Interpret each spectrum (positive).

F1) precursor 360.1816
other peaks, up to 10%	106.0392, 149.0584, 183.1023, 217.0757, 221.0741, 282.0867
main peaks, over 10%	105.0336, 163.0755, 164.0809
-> [M+NH4]+ of C20H22O5; best candidate, uncertain: Di(propylene glycol) dibenzoate, CC(COCC(C)OC(=O)c1ccccc1)OC(=O)c1ccccc1. It comes off at 1.1 min.
Annotated peaks: 163.0755: C10H11O2+; 105.0336: C7H5O+
Ranked candidates for C20H22O5 [M+NH4]+: Di(propylene glycol) dibenzoate, CC(COCC(C)OC(=O)c1ccccc1)OC(=O)c1ccccc1, p=0.62; 2-(2-benzoyloxypropoxy)propyl benzoate, CC(COC(=O)c1ccccc1)OCC(C)OC(=O)c1ccccc1, p=0.14; 2-(1-benzoyloxypropan-2-yloxy)propyl benzoate, CC(COC(=O)c1ccccc1)OC(C)COC(=O)c1ccccc1, p=0.06; 3-(3-benzoyloxypropoxy)propyl benzoate, O=C(OCCCOCCCOC(=O)c1ccccc1)c1ccccc1, p=0.04; not listed, p=0.14

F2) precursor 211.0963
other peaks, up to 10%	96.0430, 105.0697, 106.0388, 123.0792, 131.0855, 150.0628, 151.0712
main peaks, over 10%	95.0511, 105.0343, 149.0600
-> Likely 2-(2-Hydroxyethoxy)ethyl benzoate, O=C(OCCOCCO)c1ccccc1 (C11H14O4, [M+H]+). It comes off at 1.4 min.
Annotated peaks: 149.0600: C9H9O2+ (loss of C2H6O2); 131.0855: C10H11+ (loss of CH4O4); 123.0792: C8H11O+ (loss of C3H4O3); 105.0697: C8H9+; 105.0343: C7H5O+ benzoyl; 95.0511: C6H7O+
Ranked candidates for C11H14O4 [M+H]+: 2-(2-Hydroxyethoxy)ethyl benzoate, O=C(OCCOCCO)c1ccccc1, p=0.74; not listed, p=0.26

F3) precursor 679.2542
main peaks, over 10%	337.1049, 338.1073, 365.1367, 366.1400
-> Candidate ion formulas, none certain: C40H39O10+, score 0.13. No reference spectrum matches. It comes off at 1.4 min.

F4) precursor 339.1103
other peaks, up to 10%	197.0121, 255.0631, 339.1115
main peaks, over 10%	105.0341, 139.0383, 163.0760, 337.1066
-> [M+Na]+ of C18H18O5; best candidate, uncertain: Diethylene glycol dibenzoate, O=C(OCCOCCOC(=O)c1ccccc1)c1ccccc1. The selected precursor is its M+2 isotope peak. It comes off at 1.6 min.

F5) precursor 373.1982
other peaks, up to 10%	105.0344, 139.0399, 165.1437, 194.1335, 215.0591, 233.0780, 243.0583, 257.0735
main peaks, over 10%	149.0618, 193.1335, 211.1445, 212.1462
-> Ion formula probably C17H29N2O7+. This ion alone may not settle the call. It comes off at 1.6 min.
Annotated peaks: 233.0780: C8H13N2O6+; 211.1445: C11H19N2O2+; 193.1335: C11H17N2O+; 149.0618: C9H9O2+; 139.0399: C7H7O3+; 105.0344: C7H5O+

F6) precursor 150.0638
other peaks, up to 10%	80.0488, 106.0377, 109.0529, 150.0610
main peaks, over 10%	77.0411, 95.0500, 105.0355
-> Composition C9H9O2+; not identified further. The selected precursor is its M+1 isotope peak. It comes off at 1.7 min.

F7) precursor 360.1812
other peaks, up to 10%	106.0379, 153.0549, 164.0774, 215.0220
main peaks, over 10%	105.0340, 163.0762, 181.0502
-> [M+NH4]+ of C20H22O5; best candidate, uncertain: Di(propylene glycol) dibenzoate, CC(COCC(C)OC(=O)c1ccccc1)OC(=O)c1ccccc1. Class: Benzene and substituted derivatives. It comes off at 1.7 min.
Annotated peaks: 181.0502: C9H9O4+; 163.0762: C10H11O2+; 105.0340: C7H5O+
Ranked candidates for C20H22O5 [M+NH4]+: Di(propylene glycol) dibenzoate, CC(COCC(C)OC(=O)c1ccccc1)OC(=O)c1ccccc1, p=0.63; 2-(2-benzoyloxypropoxy)propyl benzoate, CC(COC(=O)c1ccccc1)OCC(C)OC(=O)c1ccccc1, p=0.14; 2-(1-benzoyloxypropan-2-yloxy)propyl benzoate, CC(COC(=O)c1ccccc1)OC(C)COC(=O)c1ccccc1, p=0.06; 3-(3-benzoyloxypropoxy)propyl benzoate, O=C(OCCCOCCCOC(=O)c1ccccc1)c1ccccc1, p=0.04; not listed, p=0.13

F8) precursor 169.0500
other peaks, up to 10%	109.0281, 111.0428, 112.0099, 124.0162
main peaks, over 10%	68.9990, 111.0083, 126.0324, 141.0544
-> [M+H]+ of C8H8O4; best candidate, uncertain: 2,6-Dimethoxyquinone, COC1=CC(=O)C=C(OC)C1=O. Class: Organooxygen compounds. It comes off at 1.7 min.
Annotated peaks: 141.0544: C7H9O3+ (loss of CO); 111.0083: C5H3O3+ (loss of C3H6O); 68.9990: C3HO2+
Ranked candidates for C8H8O4 [M+H]+: 2,6-Dimethoxyquinone, COC1=CC(=O)C=C(OC)C1=O, p=0.60; 2,5-Dimethoxy-1,4-benzoquinone, COC1=CC(=O)C(OC)=CC1=O, p=0.14; 4,5-dimethoxycyclohexa-3,5-diene-1,2-dione, COC1=CC(=O)C(=O)C=C1OC, p=0.05; 3,5-dimethoxycyclohexa-3,5-diene-1,2-dione, COC1=CC(=O)C(=O)C(OC)=C1, p=0.04; not listed, p=0.17

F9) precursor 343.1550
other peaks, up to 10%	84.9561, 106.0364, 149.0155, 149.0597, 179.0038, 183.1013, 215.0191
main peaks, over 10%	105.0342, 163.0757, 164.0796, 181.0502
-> [M+H]+ of C20H22O5; best candidate, uncertain: Di(propylene glycol) dibenzoate, CC(COCC(C)OC(=O)c1ccccc1)OC(=O)c1ccccc1. Class: Benzene and substituted derivatives. It comes off at 1.8 min.
Annotated peaks: 181.0502: C9H9O4+; 163.0757: C10H11O2+; 105.0342: C7H5O+
Ranked candidates for C20H22O5 [M+H]+: Di(propylene glycol) dibenzoate, CC(COCC(C)OC(=O)c1ccccc1)OC(=O)c1ccccc1, p=0.60; 2-(2-benzoyloxypropoxy)propyl benzoate, CC(COC(=O)c1ccccc1)OCC(C)OC(=O)c1ccccc1, p=0.11; 3-(3-benzoyloxypropoxy)propyl benzoate, O=C(OCCCOCCCOC(=O)c1ccccc1)c1ccccc1, p=0.10; 2-(1-benzoyloxypropan-2-yloxy)propyl benzoate, CC(COC(=O)c1ccccc1)OC(C)COC(=O)c1ccccc1, p=0.09; not listed, p=0.10

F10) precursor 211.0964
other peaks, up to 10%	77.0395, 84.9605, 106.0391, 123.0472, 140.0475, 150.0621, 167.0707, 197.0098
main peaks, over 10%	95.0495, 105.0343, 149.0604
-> Likely 2-(2-Hydroxyethoxy)ethyl benzoate, O=C(OCCOCCO)c1ccccc1 (C11H14O4, [M+H]+). Class: Benzene and substituted derivatives. It comes off at 1.9 min.
Annotated peaks: 167.0707: C9H11O3+ (loss of C2H4O); 149.0604: C9H9O2+ (loss of C2H6O2); 105.0343: C7H5O+ benzoyl; 95.0495: C6H7O+; 77.0395: C6H5+ phenyl
Ranked candidates for C11H14O4 [M+H]+: 2-(2-Hydroxyethoxy)ethyl benzoate, O=C(OCCOCCO)c1ccccc1, p=0.74; not listed, p=0.26

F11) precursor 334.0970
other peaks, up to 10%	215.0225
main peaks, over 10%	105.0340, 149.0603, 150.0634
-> Formula: undetermined. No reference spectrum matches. It comes off at 2.0 min.

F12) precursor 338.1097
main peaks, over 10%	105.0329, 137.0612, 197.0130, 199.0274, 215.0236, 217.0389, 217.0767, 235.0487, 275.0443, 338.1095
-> Ion formula probably C18H18NaO5+. The selected precursor is its M+1 isotope peak. It comes off at 2.0 min.

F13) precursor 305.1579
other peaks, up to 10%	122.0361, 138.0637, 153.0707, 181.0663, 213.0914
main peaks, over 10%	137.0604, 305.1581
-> Likely Hexaethylene glycol, OCCOCCOCCOCCOCCOCCO (C12H26O7, [M+Na]+). This ion alone may not settle the call. It comes off at 2.1 min.
Annotated peaks: 305.1581: C12H26NaO7+ (precursor); 137.0604: C8H9O2+

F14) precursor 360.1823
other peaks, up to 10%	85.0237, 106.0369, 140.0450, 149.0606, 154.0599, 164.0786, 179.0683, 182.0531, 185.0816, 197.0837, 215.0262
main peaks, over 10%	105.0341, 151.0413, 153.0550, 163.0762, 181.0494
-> [M+NH4]+ of C20H22O5; best candidate, uncertain: Di(propylene glycol) dibenzoate, CC(COCC(C)OC(=O)c1ccccc1)OC(=O)c1ccccc1. Class: Benzene and substituted derivatives. It comes off at 2.3 min.
Annotated peaks: 197.0837: C10H13O4+; 185.0816: C9H13O4+; 181.0494: C9H9O4+; 163.0762: C10H11O2+; 153.0550: C8H9O3+; 151.0413: C8H7O3+; 149.0606: C9H9O2+; 105.0341: C7H5O+
Ranked candidates for C20H22O5 [M+NH4]+: Di(propylene glycol) dibenzoate, CC(COCC(C)OC(=O)c1ccccc1)OC(=O)c1ccccc1, p=0.57; 2-(2-benzoyloxypropoxy)propyl benzoate, CC(COC(=O)c1ccccc1)OCC(C)OC(=O)c1ccccc1, p=0.14; 2-(1-benzoyloxypropan-2-yloxy)propyl benzoate, CC(COC(=O)c1ccccc1)OC(C)COC(=O)c1ccccc1, p=0.06; 3-(3-benzoyloxypropoxy)propyl benzoate, O=C(OCCCOCCCOC(=O)c1ccccc1)c1ccccc1, p=0.04; not listed, p=0.19

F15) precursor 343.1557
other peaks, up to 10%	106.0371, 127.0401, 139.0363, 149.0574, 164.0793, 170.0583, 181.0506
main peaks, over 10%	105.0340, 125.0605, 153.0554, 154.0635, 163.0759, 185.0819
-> Likely Di(propylene glycol) dibenzoate, CC(COCC(C)OC(=O)c1ccccc1)OC(=O)c1ccccc1 or a close isomer (C20H22O5, [M+H]+). It comes off at 2.3 min.
Annotated peaks: 185.0819: C9H13O4+; 181.0506: C9H9O4+; 163.0759: C10H11O2+; 153.0554: C8H9O3+; 125.0605: C7H9O2+; 105.0340: C7H5O+
Ranked candidates for C20H22O5 [M+H]+: Di(propylene glycol) dibenzoate, CC(COCC(C)OC(=O)c1ccccc1)OC(=O)c1ccccc1, p=0.39; 2-(2-benzoyloxypropoxy)propyl benzoate, CC(COC(=O)c1ccccc1)OCC(C)OC(=O)c1ccccc1, p=0.17; 3-(3-benzoyloxypropoxy)propyl benzoate, O=C(OCCCOCCCOC(=O)c1ccccc1)c1ccccc1, p=0.09; 2-(1-benzoyloxypropan-2-yloxy)propyl benzoate, CC(COC(=O)c1ccccc1)OC(C)COC(=O)c1ccccc1, p=0.04; not listed, p=0.31

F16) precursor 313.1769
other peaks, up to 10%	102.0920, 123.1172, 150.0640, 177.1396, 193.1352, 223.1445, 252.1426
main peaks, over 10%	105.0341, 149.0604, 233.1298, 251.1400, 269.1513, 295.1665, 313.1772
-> Mass differences fit H2O to 295.1665. Candidate ion formulas, none certain: C15H25N2O5+, score 0.76. If right, neutral C15H24N2O5, [M+H]+. Assuming C15H25N2O5+: assigned ions: 295.1665 C15H23N2O4+, 269.1513 C13H21N2O4+, 251.1400 C13H19N2O3+, 233.1298 C13H17N2O2+, 223.1445 C12H19N2O2+, 149.0604 C9H9O2+, 105.0341 C7H5O+, 102.0920 C5H12NO+. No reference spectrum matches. It comes off at 2.3 min.

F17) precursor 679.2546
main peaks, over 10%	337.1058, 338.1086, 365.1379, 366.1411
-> Candidate ion formulas, none certain: C40H39O10+, score 0.18. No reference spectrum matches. It comes off at 2.4 min.

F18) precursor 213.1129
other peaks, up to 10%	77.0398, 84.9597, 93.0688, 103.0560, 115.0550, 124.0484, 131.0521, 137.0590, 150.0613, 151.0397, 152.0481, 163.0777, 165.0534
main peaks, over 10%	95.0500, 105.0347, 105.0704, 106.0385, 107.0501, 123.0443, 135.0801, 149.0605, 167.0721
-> Likely formula C11H16O4 ([M+H]+, ion C11H17O4+). It comes off at 2.5 min.
Annotated peaks: 167.0721: C9H11O3+ (loss of C2H6O); 163.0777: C10H11O2+ (loss of CH6O2); 151.0397: C8H7O3+ (loss of C3H10O); 149.0605: C9H9O2+ (loss of C2H8O2); 137.0590: C8H9O2+ (loss of C3H8O2); 135.0801: C9H11O+ (loss of C2H6O3); 123.0443: C7H7O2+ (loss of C4H10O2); 115.0550: C9H7+ (loss of C2H10O4); 107.0501: C7H7O+; 105.0704: C8H9+; 105.0347: C7H5O+; 103.0560: C8H7+; 95.0500: C6H7O+; 93.0688: C7H9+; 77.0398: C6H5+
Ranked candidates for C11H16O4 [M+H]+: 4-(3-hydroxypropyl)-2,6-dimethoxyphenol, COc1cc(CCCO)cc(OC)c1O, p=0.11; 2-[2-hydroxyethoxy(phenyl)methoxy]ethanol, OCCOC(OCCO)c1ccccc1, p=0.04; not listed, p=0.85

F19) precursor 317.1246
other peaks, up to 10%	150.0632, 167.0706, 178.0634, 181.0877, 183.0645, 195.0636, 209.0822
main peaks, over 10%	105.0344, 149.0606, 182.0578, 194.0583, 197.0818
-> Ion formula probably C14H21O8+. This spectrum alone may not be enough to confirm it. It comes off at 2.5 min.
Annotated peaks: 209.0822: C11H13O4+; 197.0818: C10H13O4+; 181.0877: C10H13O3+; 167.0706: C9H11O3+; 149.0606: C9H9O2+; 105.0344: C7H5O+

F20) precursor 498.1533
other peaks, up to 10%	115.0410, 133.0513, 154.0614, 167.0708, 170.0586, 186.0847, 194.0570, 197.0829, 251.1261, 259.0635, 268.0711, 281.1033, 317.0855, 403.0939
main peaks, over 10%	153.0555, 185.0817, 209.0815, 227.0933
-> Ion formula probably C19H29N3NaO9S+. This ion alone may not settle the call. It comes off at 2.5 min.
Annotated peaks: 185.0817: C9H13O4+; 153.0555: C8H9O3+; 133.0513: C5H9O4+; 115.0410: C5H7O3+

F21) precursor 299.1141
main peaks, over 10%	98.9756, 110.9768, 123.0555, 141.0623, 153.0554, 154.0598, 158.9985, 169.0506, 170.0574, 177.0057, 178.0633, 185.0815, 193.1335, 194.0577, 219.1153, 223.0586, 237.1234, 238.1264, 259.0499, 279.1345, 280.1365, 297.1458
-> Ion formula probably C14H19O7+. Possibly formed in the source. Much of the strong signal is not assigned to this ion. It comes off at 2.5 min.

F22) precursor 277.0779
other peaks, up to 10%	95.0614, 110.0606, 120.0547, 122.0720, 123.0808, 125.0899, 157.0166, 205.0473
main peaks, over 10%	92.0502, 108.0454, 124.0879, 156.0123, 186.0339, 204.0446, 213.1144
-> Likely formula C12H12N4O2S ([M+H]+, ion C12H13N4O2S+). Class: Benzene and substituted derivatives. It comes off at 2.5 min.
Annotated peaks: 213.1144: C12H13N4+ (loss of O2S); 186.0339: C6H8N3O2S+ (loss of C6H5N); 156.0123: C6H6NO2S+; 124.0879: C6H10N3+; 123.0808: C8H11O+; 122.0720: C6H8N3+; 110.0606: C6H8NO+; 108.0454: C6H6NO+; 95.0614: C5H7N2+; 92.0502: C6H6N+

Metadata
Sample origin: Homo sapiens
MS platform: maXis
Study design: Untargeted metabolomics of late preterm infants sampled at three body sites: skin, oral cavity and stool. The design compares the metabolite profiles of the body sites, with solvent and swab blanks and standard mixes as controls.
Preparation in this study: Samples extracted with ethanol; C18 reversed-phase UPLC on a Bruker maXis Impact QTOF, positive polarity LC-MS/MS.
Material: oral cavity swab
Clinical group: healthy late preterm infant
Method: C18 RP-UPLC maXis Impact positive mode
Tags: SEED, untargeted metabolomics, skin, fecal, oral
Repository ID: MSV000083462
